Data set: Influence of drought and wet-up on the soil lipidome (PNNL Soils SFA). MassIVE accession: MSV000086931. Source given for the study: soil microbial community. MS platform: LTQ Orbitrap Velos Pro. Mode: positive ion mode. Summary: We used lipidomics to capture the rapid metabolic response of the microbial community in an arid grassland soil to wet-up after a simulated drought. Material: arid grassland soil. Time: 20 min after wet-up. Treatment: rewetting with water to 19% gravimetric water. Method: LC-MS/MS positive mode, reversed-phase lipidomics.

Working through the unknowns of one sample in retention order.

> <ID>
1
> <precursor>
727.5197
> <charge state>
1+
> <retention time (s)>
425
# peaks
100.1115: 4 [C6H14N+]
200.1639: 7 [C11H22NO2+]
210.1482: 100 [C12H20NO2+]
228.1586: 48 [C12H22NO3+]
328.2109: 13 [C17H30NO5+]
428.2628: 5 [C22H38NO7+]
455.3100: 17 [C24H43N2O6+]
555.3625: 33 [C29H51N2O8+]
682.4624: 7 [C36H64N3O9+ loss of C2H7N]
Call: Tentative composition C38H71N4O9+.

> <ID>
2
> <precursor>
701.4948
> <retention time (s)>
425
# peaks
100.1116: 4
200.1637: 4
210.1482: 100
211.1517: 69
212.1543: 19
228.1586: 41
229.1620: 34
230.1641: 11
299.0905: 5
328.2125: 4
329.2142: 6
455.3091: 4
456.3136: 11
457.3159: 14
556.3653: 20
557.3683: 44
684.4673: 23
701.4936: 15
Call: Likely Enniatin A, CCC(C)C1C(=O)OC(C(C)C)C(=O)N(C)C(C(C)CC)C(=O)OC(C(C)C)C(=O)N(C)C(C(C)CC)C(=O)OC(C(C)C)C(=O)N1C or a close isomer (C36H63N3O9, [M+NH4]+). Class: Peptidomimetics. The selected precursor is its M+2 isotope peak.

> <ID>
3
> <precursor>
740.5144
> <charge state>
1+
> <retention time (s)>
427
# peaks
100.1115: 4
200.1640: 5 [C11H22NO2+]
210.1483: 100 [C12H20NO2+]
228.1588: 43 [C12H22NO3+]
328.2111: 10
428.2629: 4 [C22H38NO7+]
455.3103: 16 [C24H43N2O6+]
555.3629: 35 [C29H51N2O8+]
682.4626: 11 [C36H64N3O9+ loss of C2H6N2]
740.5154: 11 [C38H70N5O9+ (precursor)]
Call: Tentative composition C38H70N5O9+. This ion alone may not settle the call.

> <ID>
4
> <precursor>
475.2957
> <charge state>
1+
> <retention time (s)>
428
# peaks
251.0458: 6 [C12H12O4P+]
307.1085: 41 [C16H20O4P+]
363.1711: 100 [C20H28O4P+]
419.2334: 34 [C24H36O4P+ loss of C4H8]
475.2898: 6
Call: [M+H]+ of C28H43O4P; best candidate, uncertain: bis(2,4-ditert-butylphenyl) hydrogen phosphate, CC(C)(C)c1ccc(OP(=O)(O)Oc2ccc(C(C)(C)C)cc2C(C)(C)C)c(C(C)(C)C)c1. Class: Organic phosphoric acids and derivatives.
Chance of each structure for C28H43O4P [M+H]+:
- bis(2,4-ditert-butylphenyl) hydrogen phosphate, CC(C)(C)c1ccc(OP(=O)(O)Oc2ccc(C(C)(C)C)cc2C(C)(C)C)c(C(C)(C)C)c1 59%
- none of these 41%

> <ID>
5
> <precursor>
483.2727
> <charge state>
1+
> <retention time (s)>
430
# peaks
97.0643: 7 [C6H9O+]
107.0851: 4
109.0644: 7 [C7H9O+]
111.0437: 4 [C6H7O2+]
111.0801: 26 [C7H11O+]
125.0958: 6 [C8H13O+]
129.0544: 19 [C6H9O3+]
131.0853: 10 [C10H11+]
133.1009: 37 [C10H13+]
135.0802: 5 [C9H11O+]
139.0751: 7 [C8H11O2+]
147.0802: 100 [C10H11O+]
149.0957: 26 [C10H13O+]
153.0907: 33 [C9H13O2+]
165.0907: 10 [C10H13O2+]
171.1012: 61 [C9H15O3+]
317.1741: 5 [C19H25O4+]
335.1848: 10 [C19H27O5+]
Call: Tentative composition C29H39O6+.
Chance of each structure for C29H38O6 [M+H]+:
- C=CCC1OC(c2ccc(CCC)cc2)OC2C(C(O)CO)OC(c3ccc(CCC)cc3)OC12 11%
- none of these 89%

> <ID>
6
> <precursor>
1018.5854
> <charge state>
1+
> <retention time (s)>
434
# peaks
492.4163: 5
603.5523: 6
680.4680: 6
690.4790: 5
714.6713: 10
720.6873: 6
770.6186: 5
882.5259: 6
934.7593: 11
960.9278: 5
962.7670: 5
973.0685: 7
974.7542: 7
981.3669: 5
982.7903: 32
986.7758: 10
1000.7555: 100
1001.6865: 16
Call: Tentative composition C58H84NO14+. This ion alone may not settle the call.

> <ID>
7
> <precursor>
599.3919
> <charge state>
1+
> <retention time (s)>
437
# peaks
203.0372: 29
209.0477: 24
217.1580: 28 [C15H21O+]
227.0581: 38
263.0581: 30
289.1420: 27 [C17H21O4+]
291.1581: 32 [C17H23O4+]
305.1053: 50
307.1527: 100 [C17H23O5+]
331.1212: 41
355.1897: 38 [C22H27O4+]
371.1839: 27 [C22H27O5+]
373.1996: 69 [C22H29O5+]
389.1945: 36 [C22H29O6+]
407.2044: 45 [C22H31O7+]
427.2469: 35 [C26H35O5+]
445.2569: 47 [C26H37O6+]
539.2294: 100
Call: Tentative composition C36H55O7+.

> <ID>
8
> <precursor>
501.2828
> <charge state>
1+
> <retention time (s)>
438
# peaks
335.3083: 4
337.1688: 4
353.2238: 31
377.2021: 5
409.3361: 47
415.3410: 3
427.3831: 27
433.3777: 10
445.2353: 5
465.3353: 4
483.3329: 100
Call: Tentative composition C29H41O7+. A better scan would help confirm this. Much of the strong signal is not assigned to this ion.

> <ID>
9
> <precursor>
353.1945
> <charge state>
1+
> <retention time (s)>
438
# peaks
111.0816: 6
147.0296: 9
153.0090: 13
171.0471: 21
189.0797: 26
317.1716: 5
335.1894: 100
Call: The ion is C19H29O6+. A better scan would help confirm this. Much of the strong signal is not assigned to this ion.

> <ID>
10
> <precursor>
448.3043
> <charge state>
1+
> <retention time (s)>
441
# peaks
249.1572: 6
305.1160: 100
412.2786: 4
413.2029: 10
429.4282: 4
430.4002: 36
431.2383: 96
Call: The ion is C26H42NO5+. A better scan would help confirm this. Much of the strong signal is not assigned to this ion.

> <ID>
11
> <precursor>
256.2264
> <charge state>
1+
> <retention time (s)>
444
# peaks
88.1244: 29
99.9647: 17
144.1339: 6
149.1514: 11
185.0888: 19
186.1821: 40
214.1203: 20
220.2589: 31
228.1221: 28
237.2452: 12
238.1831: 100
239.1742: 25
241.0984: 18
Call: Tentative composition C15H30NO2+. Much of the strong signal is not assigned to this ion.

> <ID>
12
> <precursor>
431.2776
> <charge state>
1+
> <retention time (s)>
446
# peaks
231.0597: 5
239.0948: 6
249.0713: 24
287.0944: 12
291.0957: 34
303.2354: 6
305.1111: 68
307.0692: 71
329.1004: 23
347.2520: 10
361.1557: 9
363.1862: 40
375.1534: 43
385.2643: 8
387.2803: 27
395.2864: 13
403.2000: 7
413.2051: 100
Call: The ion is C26H39O5+. A better scan would help confirm this. Much of the strong signal is not assigned to this ion.

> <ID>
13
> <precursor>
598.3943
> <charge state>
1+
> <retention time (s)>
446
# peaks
121.1007: 4 [C9H13+]
125.0593: 3
143.0699: 13 [C7H11O3+]
163.1113: 8 [C11H15O+]
167.1061: 21 [C10H15O2+]
181.1217: 21 [C11H17O2+]
185.1166: 17 [C10H17O3+]
199.1322: 100 [C11H19O3+]
383.2414: 10 [C21H35O6+]
Call: [M+NH4]+ of C32H52O9, probably ADC toxin 1, CCC1CC2CCC(O2)C(C)C(=O)OC(CC)CC2CCC(O2)C(C)C(=O)OC(C)CC2CCC(O2)C(C)C(=O)O1.
Chance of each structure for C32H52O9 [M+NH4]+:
- ADC toxin 1, CCC1CC2CCC(O2)C(C)C(=O)OC(CC)CC2CCC(O2)C(C)C(=O)OC(C)CC2CCC(O2)C(C)C(=O)O1 78%
- none of these 22%

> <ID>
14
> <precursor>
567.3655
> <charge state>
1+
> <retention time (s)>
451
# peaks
133.1009: 24 [C10H13+]
135.1164: 38 [C10H15+]
221.0802: 23 [C12H13O4+]
237.0750: 40 [C12H13O5+]
275.1271: 39 [C16H19O4+]
277.1422: 36 [C16H21O4+]
293.1375: 67 [C16H21O5+]
355.1898: 31 [C22H27O4+]
357.1691: 48 [C21H25O5+]
373.2000: 18 [C22H29O5+]
375.1792: 100 [C21H27O6+]
395.2203: 18 [C25H31O4+]
413.2310: 27 [C25H33O5+]
425.2300: 23 [C26H33O5+]
443.2419: 23 [C26H35O6+]
481.2935: 23 [C30H41O5+ loss of C5H10O]
499.3032: 29 [C30H43O6+ loss of C5H8]
567.3626: 21 [C35H51O6+ (precursor)]
Call: C35H51O6+; most likely C35H50O6 as [M+H]+. No structure assigned.

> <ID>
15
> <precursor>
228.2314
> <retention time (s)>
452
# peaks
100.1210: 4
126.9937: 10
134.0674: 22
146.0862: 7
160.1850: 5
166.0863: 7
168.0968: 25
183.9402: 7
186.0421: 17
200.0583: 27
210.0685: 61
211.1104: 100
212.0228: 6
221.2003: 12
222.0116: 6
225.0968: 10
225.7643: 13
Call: Tentative composition C14H30NO+. A better scan would help confirm this. Much of the strong signal is not assigned to this ion.
